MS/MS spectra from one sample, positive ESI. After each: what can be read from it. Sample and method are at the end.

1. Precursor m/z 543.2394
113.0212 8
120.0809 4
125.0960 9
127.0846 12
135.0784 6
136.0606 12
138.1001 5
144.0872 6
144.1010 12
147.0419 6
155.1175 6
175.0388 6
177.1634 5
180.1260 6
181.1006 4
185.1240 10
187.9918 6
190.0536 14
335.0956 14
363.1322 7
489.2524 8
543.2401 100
Fragments with one fitting formula: 155.1175 C8H15N2O+, 144.1010 C7H14NO2+, 125.0960 C8H13O+. It comes off at 269 s.

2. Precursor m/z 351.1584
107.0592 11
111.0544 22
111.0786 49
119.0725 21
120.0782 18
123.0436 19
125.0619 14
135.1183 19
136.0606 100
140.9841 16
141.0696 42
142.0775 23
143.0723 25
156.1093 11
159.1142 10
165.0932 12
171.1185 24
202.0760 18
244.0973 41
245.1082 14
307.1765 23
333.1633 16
Fragments with one fitting formula: 141.0696 C11H9+, 123.0436 C7H7O2+, 111.0544 C5H7N2O+, 107.0592 C6H7N2+. It comes off at 275 s.

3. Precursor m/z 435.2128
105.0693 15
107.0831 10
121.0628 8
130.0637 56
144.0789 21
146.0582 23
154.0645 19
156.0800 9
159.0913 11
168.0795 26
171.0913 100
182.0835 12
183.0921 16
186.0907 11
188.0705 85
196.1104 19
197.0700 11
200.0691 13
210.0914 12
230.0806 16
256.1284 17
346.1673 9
Fragments with one fitting formula: 171.0913 C11H11N2+, 159.0913 C10H11N2+, 156.0800 C11H10N+, 105.0693 C8H9+. It comes off at 276 s.

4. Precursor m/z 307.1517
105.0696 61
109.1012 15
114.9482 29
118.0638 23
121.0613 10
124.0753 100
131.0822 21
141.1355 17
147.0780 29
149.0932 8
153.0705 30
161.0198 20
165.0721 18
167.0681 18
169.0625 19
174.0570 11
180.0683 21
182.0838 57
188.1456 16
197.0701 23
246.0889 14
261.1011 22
Best ion formula, uncertain: C15H24NaO5+. Another ion of the same compound would help confirm this. Some main peaks are unassigned, so the spectrum may be mixed. It comes off at 277 s.

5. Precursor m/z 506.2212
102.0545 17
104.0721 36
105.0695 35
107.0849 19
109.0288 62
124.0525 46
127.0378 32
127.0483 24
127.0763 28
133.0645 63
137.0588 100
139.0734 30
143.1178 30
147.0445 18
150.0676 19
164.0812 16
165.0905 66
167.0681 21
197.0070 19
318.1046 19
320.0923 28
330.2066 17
Best ion formula, uncertain: C22H36NO12+. It comes off at 278 s.

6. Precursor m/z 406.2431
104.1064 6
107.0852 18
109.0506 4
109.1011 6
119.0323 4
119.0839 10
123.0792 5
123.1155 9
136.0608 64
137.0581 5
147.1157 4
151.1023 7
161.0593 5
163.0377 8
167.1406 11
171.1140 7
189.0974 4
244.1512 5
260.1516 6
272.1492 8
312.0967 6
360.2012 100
Precursor loses C2H6O to 360.2012. Fragments with one fitting formula: 136.0608 C5H6N5+, 109.1011 C8H13+, 107.0852 C8H11+, 104.1064 C5H14NO+. Possible markers: 136.0608 (protonated adenine). It comes off at 278 s.

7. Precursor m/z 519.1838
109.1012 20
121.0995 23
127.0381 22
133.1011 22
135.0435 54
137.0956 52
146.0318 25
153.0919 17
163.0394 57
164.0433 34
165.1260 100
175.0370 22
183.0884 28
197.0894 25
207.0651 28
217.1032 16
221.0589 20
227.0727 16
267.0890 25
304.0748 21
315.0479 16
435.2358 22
Fragments with one fitting formula: 137.0956 C9H13O+, 127.0381 C6H7O3+, 109.1012 C8H13+. It comes off at 278 s.

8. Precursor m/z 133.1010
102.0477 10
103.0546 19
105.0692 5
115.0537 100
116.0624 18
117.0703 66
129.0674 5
The ion is C10H13+. May be an in-source fragment. It comes off at 279 s.

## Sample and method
Organism or sample type: Oldenlandia diffusa
Acquired on: 6545 Q-TOF LC/MS
Study design: Herbal medicine extract of Oldenlandia diffusa (BHSSC) was prepared with 50% ethanol and profiled by LC-Q-TOF in positive ion mode. Five replicate data-dependent acquisition runs are provided with no comparison groups.
Preparation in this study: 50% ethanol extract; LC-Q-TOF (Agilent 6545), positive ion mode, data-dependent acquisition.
This injection: extract: 50% ethanol; material: herbal medicine (traditional Chinese medicine) extract
Project: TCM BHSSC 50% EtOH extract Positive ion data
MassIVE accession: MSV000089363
